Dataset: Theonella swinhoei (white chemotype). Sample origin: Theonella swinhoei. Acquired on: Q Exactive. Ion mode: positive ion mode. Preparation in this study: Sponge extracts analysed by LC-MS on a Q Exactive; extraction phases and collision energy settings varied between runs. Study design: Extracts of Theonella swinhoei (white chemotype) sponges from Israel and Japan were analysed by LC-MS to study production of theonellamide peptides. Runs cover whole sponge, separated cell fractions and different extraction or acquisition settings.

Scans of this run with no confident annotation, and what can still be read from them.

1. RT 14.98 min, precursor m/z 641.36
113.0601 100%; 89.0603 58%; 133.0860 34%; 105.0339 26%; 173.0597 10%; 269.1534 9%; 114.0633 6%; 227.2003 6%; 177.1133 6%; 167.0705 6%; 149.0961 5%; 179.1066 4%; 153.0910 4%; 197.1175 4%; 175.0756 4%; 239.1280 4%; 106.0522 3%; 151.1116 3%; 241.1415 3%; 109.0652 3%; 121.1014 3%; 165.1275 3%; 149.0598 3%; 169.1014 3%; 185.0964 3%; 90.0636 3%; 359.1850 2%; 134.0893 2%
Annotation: Small ions: 113.0601 C6H9O2+, 89.0603 C4H9O2+.

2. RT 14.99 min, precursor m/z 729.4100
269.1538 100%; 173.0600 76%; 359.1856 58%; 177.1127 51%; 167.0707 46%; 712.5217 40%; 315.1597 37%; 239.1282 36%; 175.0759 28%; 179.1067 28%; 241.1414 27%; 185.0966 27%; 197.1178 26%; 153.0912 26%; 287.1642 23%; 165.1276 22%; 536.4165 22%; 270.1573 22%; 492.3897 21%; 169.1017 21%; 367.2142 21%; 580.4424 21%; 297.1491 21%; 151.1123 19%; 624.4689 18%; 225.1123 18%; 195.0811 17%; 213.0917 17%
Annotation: Small ions: 169.1017 C13H13+, 151.1123 C10H15O+.

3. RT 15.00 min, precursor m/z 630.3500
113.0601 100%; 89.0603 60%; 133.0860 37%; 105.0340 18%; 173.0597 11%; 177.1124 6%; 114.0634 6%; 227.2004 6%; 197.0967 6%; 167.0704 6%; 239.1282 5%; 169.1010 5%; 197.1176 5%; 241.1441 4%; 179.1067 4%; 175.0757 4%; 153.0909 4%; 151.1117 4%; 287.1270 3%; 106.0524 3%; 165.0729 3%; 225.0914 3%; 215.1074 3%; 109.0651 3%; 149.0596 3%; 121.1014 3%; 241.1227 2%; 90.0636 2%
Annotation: Small ions: 113.0601 C6H9O2+, 89.0603 C4H9O2+.

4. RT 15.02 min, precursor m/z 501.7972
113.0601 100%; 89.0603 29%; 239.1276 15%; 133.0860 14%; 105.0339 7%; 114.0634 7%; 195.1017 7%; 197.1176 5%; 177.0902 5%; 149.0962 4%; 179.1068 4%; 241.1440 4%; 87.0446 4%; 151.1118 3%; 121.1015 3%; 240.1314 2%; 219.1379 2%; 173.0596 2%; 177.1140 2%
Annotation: Small ions: 113.0601 C6H9O2+, 89.0603 C4H9O2+.

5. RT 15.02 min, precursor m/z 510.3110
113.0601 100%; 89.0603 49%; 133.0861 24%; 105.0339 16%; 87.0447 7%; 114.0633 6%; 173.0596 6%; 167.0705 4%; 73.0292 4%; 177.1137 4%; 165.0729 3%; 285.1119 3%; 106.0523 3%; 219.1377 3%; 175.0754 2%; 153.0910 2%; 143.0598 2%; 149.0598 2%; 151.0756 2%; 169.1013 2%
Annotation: Small ions: 113.0601 C6H9O2+, 89.0603 C4H9O2+, 87.0447 C4H7O2+.

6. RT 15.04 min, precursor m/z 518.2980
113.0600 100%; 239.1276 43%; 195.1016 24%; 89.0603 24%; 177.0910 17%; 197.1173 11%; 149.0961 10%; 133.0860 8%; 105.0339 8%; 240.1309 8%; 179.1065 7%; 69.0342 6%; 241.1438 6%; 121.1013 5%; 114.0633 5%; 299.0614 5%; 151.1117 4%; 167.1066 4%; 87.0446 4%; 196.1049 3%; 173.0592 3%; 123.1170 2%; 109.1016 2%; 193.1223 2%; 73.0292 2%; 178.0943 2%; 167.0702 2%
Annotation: Small ions: 121.1013 C9H13+, 113.0600 C6H9O2+, 89.0603 C4H9O2+, 69.0342 C4H5O+.

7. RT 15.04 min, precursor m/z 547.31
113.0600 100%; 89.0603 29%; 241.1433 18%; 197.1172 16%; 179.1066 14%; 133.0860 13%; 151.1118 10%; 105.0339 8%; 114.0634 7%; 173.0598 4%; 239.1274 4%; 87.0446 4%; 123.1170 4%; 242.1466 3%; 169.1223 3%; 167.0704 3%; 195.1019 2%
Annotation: Small ions: 113.0600 C6H9O2+, 89.0603 C4H9O2+.

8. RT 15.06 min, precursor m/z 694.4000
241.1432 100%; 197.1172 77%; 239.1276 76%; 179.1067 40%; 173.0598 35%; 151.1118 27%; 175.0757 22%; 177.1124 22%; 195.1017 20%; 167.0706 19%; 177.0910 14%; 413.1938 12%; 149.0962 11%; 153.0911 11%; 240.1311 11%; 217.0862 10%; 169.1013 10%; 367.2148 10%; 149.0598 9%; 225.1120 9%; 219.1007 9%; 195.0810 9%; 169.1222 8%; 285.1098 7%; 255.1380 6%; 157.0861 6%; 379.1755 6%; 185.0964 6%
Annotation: Not annotated.

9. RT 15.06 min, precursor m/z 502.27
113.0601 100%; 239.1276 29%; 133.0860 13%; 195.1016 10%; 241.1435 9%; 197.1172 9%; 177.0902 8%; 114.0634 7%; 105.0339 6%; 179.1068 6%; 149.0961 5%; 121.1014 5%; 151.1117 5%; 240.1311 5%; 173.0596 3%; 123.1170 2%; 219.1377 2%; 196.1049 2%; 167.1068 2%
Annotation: Small ions: 113.0601 C6H9O2+.

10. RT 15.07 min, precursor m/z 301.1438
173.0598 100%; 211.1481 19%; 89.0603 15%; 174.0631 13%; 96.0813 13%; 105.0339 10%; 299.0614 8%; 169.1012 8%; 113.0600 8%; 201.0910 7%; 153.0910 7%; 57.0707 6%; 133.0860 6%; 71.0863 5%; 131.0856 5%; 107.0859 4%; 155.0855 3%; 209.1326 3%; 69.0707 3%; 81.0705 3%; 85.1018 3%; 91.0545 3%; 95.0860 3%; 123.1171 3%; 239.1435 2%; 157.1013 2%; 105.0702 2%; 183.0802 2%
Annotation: Small ions: 131.0856 C10H11+, 113.0600 C6H9O2+, 96.0813 C6H10N+, 89.0603 C4H9O2+, 71.0863 C5H11+, 57.0707 C4H9+.

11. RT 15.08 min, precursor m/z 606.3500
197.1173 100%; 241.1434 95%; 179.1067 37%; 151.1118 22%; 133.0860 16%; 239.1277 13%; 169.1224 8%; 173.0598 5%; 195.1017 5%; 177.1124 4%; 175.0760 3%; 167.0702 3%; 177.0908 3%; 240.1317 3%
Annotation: Unknown.

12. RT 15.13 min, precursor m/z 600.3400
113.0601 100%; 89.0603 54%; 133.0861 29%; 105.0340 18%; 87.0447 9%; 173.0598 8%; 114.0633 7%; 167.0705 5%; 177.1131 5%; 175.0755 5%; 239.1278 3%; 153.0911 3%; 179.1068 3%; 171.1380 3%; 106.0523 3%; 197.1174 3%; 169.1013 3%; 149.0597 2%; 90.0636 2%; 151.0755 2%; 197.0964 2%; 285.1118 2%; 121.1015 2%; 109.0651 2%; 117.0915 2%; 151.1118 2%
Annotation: Small ions: 113.0601 C6H9O2+, 89.0603 C4H9O2+, 87.0447 C4H7O2+.

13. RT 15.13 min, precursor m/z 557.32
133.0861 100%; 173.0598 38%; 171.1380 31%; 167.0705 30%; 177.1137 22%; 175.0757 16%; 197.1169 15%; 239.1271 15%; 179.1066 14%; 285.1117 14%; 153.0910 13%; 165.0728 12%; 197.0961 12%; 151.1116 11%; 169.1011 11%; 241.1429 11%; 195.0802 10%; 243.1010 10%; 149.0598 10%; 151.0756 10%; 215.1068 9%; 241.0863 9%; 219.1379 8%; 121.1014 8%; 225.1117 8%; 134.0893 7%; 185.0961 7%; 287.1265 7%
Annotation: Small ions: 121.1014 C9H13+.

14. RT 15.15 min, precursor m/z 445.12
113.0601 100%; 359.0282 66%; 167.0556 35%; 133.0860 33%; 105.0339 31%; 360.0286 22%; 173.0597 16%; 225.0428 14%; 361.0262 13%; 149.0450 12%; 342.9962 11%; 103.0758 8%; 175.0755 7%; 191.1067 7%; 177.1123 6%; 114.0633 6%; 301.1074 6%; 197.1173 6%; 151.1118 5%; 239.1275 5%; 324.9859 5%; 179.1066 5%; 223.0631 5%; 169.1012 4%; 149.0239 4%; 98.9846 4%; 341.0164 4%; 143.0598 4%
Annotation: Reads as siloxane background ion. Confidence 0.95.

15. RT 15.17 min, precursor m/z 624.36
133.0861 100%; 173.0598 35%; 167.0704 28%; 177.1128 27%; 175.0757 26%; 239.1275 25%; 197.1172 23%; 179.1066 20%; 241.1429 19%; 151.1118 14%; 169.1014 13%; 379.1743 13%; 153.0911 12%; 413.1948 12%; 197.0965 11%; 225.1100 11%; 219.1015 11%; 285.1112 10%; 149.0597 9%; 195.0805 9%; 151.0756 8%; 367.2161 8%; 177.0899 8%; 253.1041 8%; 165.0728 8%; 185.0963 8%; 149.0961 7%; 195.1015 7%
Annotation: Unassigned.
